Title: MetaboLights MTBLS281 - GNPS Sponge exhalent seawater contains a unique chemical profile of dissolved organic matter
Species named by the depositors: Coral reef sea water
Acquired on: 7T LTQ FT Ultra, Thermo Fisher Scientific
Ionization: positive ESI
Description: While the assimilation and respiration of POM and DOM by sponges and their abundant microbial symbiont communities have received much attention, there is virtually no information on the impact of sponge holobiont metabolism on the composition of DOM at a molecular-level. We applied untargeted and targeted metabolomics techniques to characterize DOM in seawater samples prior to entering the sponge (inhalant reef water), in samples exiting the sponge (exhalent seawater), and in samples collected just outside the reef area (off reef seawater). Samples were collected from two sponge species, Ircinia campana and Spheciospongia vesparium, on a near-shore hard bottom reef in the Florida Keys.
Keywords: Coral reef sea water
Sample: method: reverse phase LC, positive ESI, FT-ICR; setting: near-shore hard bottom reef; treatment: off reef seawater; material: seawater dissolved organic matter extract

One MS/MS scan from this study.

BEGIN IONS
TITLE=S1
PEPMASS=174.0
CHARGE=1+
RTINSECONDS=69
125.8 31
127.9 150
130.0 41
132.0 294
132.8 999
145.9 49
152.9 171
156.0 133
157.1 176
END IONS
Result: Reads as inorganic or metal-containing ion. (p = 0.65)
